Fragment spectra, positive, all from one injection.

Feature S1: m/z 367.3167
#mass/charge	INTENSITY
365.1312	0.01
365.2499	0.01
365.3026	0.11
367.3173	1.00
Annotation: Tentative composition C21H44NaO3+. Retention time: 8.0 min.

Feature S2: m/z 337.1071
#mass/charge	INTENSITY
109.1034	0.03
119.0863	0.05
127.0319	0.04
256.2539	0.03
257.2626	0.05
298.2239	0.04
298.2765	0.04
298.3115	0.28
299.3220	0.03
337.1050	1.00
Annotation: Tentative composition C18H18NaO5+. This scan alone may not settle the call. Retention time: 8.1 min.

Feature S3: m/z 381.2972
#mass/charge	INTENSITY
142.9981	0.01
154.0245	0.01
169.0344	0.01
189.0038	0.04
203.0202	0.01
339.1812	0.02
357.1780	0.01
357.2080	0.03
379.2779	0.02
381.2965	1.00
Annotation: Tentative composition C23H41O4+. This scan alone may not settle the call. Retention time: 7.6 min.

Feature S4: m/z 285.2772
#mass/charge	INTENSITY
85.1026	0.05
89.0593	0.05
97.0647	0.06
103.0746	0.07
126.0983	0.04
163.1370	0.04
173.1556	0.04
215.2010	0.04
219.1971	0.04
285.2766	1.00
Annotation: Composition C18H37O2+; not identified further. Retention time: 8.0 min.

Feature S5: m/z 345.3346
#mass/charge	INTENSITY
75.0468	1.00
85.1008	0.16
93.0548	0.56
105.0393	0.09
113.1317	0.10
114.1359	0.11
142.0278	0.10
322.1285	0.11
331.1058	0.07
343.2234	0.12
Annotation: Composition C21H45O3+; not identified further. This scan alone may not settle the call. Much of the strong signal is not assigned to this ion. Retention time: 8.0 min.

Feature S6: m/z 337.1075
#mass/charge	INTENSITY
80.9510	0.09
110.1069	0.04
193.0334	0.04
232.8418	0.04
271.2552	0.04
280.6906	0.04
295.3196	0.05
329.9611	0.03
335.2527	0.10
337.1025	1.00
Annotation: Tentative composition C18H18NaO5+. Another ion of the same compound would help confirm this. Retention time: 7.4 min.

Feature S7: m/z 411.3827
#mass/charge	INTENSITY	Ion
81.0731	0.11
83.0883	0.06
95.0822	0.06
99.1173	0.07	C7H15+
109.1016	1.00	C8H13+
123.1219	0.06
127.1171	0.12
128.1159	0.07
208.2092	0.08
267.2785	0.06
Annotation: Tentative composition C26H51O3+. Retention time: 8.2 min.

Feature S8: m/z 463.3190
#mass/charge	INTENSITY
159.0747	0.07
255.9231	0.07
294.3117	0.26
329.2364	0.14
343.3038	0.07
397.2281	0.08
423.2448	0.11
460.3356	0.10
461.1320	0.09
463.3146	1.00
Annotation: Tentative composition C29H44NaO3+. Another ion of the same compound would help confirm this. Retention time: 8.1 min.

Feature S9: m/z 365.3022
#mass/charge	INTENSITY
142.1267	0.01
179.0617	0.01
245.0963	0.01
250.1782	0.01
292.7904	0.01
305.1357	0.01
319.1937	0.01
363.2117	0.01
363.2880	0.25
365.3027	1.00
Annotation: Tentative composition C23H41O3+. This scan alone may not settle the call. Retention time: 7.5 min.

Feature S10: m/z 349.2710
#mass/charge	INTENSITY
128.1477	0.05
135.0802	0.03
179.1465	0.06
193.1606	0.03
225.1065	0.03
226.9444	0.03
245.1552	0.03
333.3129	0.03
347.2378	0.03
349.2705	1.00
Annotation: Tentative composition C22H37O3+. This scan alone may not settle the call. Retention time: 7.6 min.

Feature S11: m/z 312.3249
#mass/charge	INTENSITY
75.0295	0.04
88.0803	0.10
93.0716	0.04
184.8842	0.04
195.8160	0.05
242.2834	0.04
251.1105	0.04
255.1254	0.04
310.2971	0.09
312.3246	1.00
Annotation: Tentative composition C20H42NO+. This scan alone may not settle the call. Retention time: 7.9 min.

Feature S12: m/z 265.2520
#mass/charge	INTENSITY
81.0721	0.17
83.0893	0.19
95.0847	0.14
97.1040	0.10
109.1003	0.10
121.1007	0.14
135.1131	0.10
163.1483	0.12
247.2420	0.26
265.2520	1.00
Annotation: Ion C18H33O+, likely [M+H-H2O]+ of C18H34O2; structure open. Retention time: 7.6 min.

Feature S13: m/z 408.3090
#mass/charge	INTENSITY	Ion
81.0203	0.26
84.0834	0.14
206.1521	0.17	C13H20NO+
221.1744	0.99	C11H25O4+
222.1784	0.28
248.1686	0.18
250.1772	1.00	C15H24NO2+
251.1798	0.40
266.1704	0.34
406.2984	0.14
Annotation: Tentative composition C24H42NO4+. This scan alone may not settle the call. Retention time: 7.4 min.

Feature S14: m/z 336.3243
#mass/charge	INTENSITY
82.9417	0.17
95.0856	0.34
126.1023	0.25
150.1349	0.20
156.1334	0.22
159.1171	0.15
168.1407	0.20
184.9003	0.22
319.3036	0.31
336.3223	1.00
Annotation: Composition C22H42NO+; not identified further. This scan alone may not settle the call. Retention time: 7.8 min.

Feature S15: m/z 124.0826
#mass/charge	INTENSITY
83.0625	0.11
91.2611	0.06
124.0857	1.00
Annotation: Tentative composition C4H11N3Na+. This scan alone may not settle the call. Retention time: 7.8 min.

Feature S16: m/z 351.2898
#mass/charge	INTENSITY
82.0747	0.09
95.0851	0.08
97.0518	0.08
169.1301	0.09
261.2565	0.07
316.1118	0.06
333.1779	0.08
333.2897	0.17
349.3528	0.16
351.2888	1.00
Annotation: Tentative composition C22H39O3+. This scan alone may not settle the call. Retention time: 7.7 min.

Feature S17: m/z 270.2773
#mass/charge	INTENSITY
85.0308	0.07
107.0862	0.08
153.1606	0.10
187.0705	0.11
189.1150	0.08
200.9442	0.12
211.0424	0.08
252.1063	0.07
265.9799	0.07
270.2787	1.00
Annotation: Tentative composition C17H36NO+. This scan alone may not settle the call. Retention time: 8.0 min.

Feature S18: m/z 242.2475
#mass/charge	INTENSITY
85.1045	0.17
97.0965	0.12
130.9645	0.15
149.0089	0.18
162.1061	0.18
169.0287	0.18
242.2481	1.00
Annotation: Tentative composition C15H32NO+. This scan alone may not settle the call. Retention time: 7.4 min.

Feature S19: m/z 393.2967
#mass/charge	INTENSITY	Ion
105.0672	0.09
149.0225	1.00	C8H5O3+
150.0275	0.16
153.9946	0.15
184.0722	0.23
225.0360	0.08
249.0926	0.12
264.2582	0.14
327.2338	0.15	C22H31O2+ (loss of C2H10O2)
393.2996	0.57	C24H41O4+ precursor
Annotation: Tentative composition C24H41O4+. This scan alone may not settle the call. Retention time: 8.2 min.

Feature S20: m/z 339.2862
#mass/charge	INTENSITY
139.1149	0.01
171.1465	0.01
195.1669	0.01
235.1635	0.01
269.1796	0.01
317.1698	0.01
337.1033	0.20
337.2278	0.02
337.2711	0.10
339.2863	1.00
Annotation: Tentative composition C21H39O3+. This scan alone may not settle the call. Retention time: 7.4 min.

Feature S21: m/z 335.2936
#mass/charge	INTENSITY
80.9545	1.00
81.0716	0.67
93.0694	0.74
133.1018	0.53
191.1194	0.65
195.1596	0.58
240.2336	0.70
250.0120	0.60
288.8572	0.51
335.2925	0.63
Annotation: Tentative composition C22H39O2+. This scan alone may not settle the call. Much of the strong signal is not assigned to this ion. Retention time: 7.9 min.

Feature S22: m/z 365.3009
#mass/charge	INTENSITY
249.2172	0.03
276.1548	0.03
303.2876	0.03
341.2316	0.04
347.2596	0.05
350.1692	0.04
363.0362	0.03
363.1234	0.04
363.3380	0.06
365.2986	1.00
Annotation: Tentative composition C21H42NaO3+. Another ion of the same compound would help confirm this. Retention time: 8.0 min.

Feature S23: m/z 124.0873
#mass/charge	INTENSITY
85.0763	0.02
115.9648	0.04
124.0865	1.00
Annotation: Composition C6H10N3+; not identified further. This scan alone may not settle the call. Retention time: 8.2 min.

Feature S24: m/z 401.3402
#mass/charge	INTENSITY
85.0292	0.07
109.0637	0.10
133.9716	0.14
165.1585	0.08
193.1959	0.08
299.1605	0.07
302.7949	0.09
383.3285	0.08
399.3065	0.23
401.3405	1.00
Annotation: Tentative composition C27H45O2+. Retention time: 8.0 min.

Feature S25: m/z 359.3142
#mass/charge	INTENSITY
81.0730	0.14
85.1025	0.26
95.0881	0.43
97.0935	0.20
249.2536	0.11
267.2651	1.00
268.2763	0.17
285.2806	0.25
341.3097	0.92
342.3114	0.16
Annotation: Composition C21H43O4+; not identified further. This scan alone may not settle the call. Retention time: 7.6 min.

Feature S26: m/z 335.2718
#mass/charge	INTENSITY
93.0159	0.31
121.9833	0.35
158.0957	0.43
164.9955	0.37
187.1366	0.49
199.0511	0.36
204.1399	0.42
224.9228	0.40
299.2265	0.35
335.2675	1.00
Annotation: Tentative composition C20H35N2O2+. This scan alone may not settle the call. Retention time: 7.4 min.

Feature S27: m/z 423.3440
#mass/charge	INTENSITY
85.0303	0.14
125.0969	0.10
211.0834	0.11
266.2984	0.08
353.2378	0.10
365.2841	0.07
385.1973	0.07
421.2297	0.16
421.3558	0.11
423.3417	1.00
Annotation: Tentative composition C24H48NaO4+. Another ion of the same compound would help confirm this. Retention time: 7.7 min.

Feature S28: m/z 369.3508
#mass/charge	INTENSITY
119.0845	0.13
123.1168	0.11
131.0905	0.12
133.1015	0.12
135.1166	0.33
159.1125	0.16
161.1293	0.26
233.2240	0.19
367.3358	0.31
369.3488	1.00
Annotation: Composition C27H45+; not identified further. This scan alone may not settle the call. Retention time: 7.8 min.

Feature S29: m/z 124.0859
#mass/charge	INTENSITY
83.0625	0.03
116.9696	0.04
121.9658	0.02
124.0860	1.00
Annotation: Composition C6H10N3+; not identified further. This scan alone may not settle the call. Retention time: 8.1 min.

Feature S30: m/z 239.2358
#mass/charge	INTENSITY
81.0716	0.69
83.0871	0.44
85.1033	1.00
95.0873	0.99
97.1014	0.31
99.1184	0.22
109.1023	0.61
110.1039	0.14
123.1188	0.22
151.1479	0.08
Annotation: Composition C16H31O+; not identified further. Retention time: 7.5 min.

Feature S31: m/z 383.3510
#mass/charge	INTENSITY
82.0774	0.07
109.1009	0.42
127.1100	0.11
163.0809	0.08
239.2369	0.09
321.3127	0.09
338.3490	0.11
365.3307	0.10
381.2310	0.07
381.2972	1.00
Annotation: Composition C24H47O3+; not identified further. This scan alone may not settle the call. Retention time: 7.7 min.

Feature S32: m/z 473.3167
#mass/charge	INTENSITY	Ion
195.9994	0.07
249.0654	0.79	C13H14O3P+
305.1298	0.19	C17H22O3P+
306.1347	0.11
361.1910	1.00	C21H30O3P+
362.2000	0.25
363.1967	0.07
414.2611	0.06
417.2563	0.44	C25H38O3P+ (loss of C4H8)
473.3171	0.51	C29H46O3P+ precursor
Annotation: Ion C29H46O3P+, likely [M+H]+ of C29H45O3P; structure open. Class: Benzene and substituted derivatives. Retention time: 8.2 min.
Structure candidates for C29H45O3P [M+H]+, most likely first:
  CC(C)(C)c1ccc(OP(C)(=O)Oc2ccc(C(C)(C)C)cc2C(C)(C)C)c(C(C)(C)C)c1, p=0.25
  bis(2,4-ditert-butylphenyl) methyl phosphite, COP(Oc1ccc(C(C)(C)C)cc1C(C)(C)C)Oc1ccc(C(C)(C)C)cc1C(C)(C)C, p=0.14
  Cc1cc(C(C)(C)C)c(OP(O)Oc2ccc(C(C)(C)C)cc2C(C)(C)C)c(C(C)(C)C)c1, p=0.11
  not listed, p=0.50

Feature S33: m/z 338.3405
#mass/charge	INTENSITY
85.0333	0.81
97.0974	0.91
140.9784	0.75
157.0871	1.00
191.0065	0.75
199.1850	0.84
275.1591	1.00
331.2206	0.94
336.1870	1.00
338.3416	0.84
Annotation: Tentative composition C22H44NO+. This scan alone may not settle the call. Retention time: 7.6 min.

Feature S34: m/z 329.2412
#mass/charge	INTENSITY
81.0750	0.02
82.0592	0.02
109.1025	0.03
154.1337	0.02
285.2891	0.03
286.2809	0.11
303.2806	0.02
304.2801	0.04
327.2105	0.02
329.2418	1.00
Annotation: Tentative composition C20H34NaO2+. Another ion of the same compound would help confirm this. Retention time: 8.0 min.

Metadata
Sample origin: Homo sapiens
Mass spectrometer: impact
Preparation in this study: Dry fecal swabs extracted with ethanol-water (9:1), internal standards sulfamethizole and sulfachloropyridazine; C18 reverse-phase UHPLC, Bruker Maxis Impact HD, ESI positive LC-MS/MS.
Material: feces
Time: day 6
Clinical group: healthy
Method: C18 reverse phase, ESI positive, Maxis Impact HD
Extract: ethanol-water (9:1)
Study: Malawi Legume Study
